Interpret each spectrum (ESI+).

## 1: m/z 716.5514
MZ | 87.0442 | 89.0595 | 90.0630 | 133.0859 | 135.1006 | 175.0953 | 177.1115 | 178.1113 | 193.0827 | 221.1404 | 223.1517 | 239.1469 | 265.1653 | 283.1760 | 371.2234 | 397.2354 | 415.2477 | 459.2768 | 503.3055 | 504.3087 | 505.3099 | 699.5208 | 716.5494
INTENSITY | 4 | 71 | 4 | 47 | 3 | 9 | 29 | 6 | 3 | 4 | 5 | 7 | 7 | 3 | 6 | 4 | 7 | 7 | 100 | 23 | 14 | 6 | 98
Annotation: Ion C36H78NO12+, likely [M+NH4]+ of C36H74O12; structure open. Likely class: Organooxygen compounds. (p = 0.73). Elutes at 5.9 min.
Annotated peaks: 89.0595 = C4H9O2+ | 133.0859 = C6H13O3+ | 177.1115 = C8H17O4+ | 265.1653 = C12H25O6+ | 503.3055 = C22H47O12+ | 716.5494 = precursor
Structure candidates for C36H74O12 [M+NH4]+, most likely first: CCCCCCCCCCCCCCOCCOCCOCCOCCOCCOCCOCCOCCOCCOCCOCCO 0.46 | not listed 0.54

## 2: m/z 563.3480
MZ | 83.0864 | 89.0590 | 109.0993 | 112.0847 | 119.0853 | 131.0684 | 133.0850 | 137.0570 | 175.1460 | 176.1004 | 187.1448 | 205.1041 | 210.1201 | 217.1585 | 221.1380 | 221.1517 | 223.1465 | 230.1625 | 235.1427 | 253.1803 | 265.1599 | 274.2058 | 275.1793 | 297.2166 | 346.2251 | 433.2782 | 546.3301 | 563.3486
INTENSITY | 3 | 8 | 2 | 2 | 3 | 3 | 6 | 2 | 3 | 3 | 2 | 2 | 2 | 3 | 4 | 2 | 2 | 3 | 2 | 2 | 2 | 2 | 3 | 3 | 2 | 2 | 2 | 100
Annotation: By mass alone: 119.0853 C9H11+, 89.0590 C4H9O2+, 83.0864 C6H11+. Often a marker: 89.0590 (polyethylene glycol unit); isomers are possible. Elutes at 5.9 min.

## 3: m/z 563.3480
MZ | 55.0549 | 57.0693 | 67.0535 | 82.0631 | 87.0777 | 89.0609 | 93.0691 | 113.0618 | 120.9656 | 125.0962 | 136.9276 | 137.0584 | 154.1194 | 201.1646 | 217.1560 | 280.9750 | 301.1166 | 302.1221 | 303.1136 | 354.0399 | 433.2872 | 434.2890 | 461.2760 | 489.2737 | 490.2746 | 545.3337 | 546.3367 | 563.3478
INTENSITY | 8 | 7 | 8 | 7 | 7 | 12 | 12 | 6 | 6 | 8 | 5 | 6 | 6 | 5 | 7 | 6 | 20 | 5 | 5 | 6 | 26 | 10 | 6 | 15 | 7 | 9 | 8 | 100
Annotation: By mass alone: 125.0962 C8H13O+, 93.0691 C7H9+, 67.0535 C5H7+, 57.0693 C4H9+, 55.0549 C4H7+. Elutes at 5.9 min.

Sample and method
Organism: Tunicata
Acquired on: 6545 Q-TOF LC/MS
Preparation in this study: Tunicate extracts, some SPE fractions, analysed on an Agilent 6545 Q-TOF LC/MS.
Method: Agilent 6545 Q-TOF LC/MS
Material: tunicate
Study: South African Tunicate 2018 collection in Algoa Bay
